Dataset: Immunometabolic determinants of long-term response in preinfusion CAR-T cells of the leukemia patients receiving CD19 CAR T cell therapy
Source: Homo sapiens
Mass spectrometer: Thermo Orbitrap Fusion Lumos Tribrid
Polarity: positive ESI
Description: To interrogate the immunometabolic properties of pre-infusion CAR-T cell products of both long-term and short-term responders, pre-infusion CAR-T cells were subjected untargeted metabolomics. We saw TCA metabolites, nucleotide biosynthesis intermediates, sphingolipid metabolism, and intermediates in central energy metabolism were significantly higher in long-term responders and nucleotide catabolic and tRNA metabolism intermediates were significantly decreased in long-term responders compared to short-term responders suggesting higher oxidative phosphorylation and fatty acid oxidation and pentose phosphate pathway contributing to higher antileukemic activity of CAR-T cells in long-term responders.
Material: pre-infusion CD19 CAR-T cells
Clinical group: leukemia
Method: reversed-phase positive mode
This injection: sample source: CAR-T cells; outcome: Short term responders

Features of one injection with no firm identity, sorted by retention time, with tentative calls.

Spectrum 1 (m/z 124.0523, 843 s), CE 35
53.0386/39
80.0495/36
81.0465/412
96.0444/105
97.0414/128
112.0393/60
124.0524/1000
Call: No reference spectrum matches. No confident formula. Precursor loses HCN to 97.0414, HNCO to 81.0465. Fragments with one fitting formula: 96.0444 C5H6NO+, 80.0495 C5H6N+, 53.0386 C4H5+.

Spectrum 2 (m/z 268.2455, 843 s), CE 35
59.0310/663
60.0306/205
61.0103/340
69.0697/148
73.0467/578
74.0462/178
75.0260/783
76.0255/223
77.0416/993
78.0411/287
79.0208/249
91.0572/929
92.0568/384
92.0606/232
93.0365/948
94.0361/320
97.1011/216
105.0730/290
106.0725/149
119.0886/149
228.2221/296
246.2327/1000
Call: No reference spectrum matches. No confident formula.

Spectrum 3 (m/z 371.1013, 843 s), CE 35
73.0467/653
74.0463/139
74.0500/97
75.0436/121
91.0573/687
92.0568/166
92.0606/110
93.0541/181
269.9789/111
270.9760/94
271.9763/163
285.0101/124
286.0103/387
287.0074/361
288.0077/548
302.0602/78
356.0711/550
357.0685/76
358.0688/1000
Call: Likely metal adduct ion.

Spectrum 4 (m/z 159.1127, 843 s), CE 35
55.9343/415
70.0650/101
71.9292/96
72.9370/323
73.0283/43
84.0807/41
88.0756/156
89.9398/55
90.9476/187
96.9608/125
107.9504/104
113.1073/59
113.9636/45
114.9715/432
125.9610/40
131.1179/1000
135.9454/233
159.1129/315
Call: [M+H]+ of C7H14N2O2; a weak lead is 4-(2-hydroxyethyl)piperazine-1-carbaldehyde, O=CN1CCN(CCO)CC1 or something close to it. Much of the strong signal is not assigned to this ion. The spectrum may be mixed.

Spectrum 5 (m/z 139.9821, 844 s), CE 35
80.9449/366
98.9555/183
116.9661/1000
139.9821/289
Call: Likely inorganic or metal-containing ion.

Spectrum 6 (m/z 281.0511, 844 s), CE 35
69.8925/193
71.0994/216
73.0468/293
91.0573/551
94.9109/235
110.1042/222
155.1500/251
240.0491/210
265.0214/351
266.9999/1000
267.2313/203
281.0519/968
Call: Likely siloxane background ion.

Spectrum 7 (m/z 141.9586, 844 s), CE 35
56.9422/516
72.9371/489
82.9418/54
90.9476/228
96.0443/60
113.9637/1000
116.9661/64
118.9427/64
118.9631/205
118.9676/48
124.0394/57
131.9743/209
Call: Reads as iron adduct ion (FeC3H4NO2+).

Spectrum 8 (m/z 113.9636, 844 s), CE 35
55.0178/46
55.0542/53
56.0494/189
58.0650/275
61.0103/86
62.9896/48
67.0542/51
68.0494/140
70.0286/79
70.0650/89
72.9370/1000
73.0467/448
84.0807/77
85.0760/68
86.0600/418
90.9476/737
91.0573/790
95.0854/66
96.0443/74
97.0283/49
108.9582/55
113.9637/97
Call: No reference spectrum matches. No confident formula.

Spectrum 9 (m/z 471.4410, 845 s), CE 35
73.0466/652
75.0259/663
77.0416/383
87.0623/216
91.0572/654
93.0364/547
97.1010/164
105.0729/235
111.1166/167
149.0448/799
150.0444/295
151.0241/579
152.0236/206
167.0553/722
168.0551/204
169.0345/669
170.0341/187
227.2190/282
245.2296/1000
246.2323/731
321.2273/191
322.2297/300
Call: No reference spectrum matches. No confident formula. Fragments with one fitting formula: 168.0551 C10H6N3+, 111.1166 C8H15+, 97.1010 C7H13+.

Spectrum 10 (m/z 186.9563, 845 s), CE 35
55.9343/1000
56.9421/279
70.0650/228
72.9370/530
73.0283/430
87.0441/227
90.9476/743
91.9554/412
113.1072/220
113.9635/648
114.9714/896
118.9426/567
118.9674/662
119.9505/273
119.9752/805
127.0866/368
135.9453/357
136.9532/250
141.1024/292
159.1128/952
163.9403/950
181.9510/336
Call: Likely inorganic or metal-containing ion.

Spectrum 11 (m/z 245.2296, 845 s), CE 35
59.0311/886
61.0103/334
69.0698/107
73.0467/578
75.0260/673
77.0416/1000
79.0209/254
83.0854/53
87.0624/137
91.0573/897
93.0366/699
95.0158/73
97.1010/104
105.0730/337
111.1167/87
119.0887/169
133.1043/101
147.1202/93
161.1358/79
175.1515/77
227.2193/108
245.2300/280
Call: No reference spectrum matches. No confident formula. Precursor loses H2O to 227.2193.

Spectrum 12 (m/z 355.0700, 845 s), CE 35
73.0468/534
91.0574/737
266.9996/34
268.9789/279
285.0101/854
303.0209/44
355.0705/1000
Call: Likely siloxane background ion.

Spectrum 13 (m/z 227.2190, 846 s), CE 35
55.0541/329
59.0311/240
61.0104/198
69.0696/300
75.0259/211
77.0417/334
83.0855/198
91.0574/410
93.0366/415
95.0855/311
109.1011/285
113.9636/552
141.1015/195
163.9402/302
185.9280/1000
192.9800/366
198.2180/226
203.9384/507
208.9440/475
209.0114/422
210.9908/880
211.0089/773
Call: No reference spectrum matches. No confident formula.

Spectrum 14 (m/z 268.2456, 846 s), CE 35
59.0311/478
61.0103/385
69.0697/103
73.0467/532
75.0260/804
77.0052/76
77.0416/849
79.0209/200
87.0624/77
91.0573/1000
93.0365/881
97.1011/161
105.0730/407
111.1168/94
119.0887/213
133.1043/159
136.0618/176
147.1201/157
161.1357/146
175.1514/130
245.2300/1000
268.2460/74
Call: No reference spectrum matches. No confident formula.

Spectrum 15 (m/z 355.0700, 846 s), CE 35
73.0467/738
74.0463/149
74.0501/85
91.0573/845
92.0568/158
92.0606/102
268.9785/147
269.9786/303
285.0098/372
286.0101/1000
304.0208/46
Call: Likely siloxane background ion. A better scan would help confirm this.

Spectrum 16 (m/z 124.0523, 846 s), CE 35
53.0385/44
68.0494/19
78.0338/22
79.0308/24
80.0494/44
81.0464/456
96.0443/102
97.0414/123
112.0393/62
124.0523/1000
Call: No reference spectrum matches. No confident formula. Precursor loses HCN to 97.0414, HNCO to 81.0464. Fragments with one fitting formula: 96.0443 C5H6NO+, 80.0494 C5H6N+, 53.0385 C4H5+.

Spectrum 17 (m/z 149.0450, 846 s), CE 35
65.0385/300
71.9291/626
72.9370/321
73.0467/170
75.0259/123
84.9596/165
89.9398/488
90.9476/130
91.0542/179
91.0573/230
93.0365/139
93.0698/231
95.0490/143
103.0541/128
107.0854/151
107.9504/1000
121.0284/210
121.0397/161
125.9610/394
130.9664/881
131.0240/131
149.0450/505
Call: Ion formula probably C5H9O5+. The call may need more than this one scan. Much of the strong signal is not assigned to this ion.

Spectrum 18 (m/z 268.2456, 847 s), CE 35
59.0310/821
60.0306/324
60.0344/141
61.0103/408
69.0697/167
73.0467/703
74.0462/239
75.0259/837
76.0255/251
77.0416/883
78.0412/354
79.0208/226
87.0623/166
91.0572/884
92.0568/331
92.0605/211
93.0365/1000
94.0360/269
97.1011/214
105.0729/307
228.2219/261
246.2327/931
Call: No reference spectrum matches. No confident formula.

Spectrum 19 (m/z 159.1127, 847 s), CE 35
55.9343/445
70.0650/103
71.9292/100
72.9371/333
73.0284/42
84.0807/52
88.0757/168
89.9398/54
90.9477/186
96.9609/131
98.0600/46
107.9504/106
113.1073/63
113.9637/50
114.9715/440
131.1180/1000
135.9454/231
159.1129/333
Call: [M+H]+ of C7H14N2O2; a weak lead is 4-(2-hydroxyethyl)piperazine-1-carbaldehyde, O=CN1CCN(CCO)CC1 or something close to it. Much of the strong signal is not assigned to this ion. The spectrum may be mixed.

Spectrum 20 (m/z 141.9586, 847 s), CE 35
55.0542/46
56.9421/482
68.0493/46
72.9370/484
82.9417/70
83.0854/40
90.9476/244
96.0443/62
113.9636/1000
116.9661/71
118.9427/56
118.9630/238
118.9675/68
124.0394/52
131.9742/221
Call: Reads as iron adduct ion (FeC3H4NO2+).

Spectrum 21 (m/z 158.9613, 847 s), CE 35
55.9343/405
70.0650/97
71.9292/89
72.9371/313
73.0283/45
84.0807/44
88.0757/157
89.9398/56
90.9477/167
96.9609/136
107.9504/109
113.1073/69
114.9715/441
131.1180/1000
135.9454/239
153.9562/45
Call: Reads as iron adduct ion (FeC3H5NO3+).

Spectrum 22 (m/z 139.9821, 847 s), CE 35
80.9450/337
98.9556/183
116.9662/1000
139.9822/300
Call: Likely inorganic or metal-containing ion.
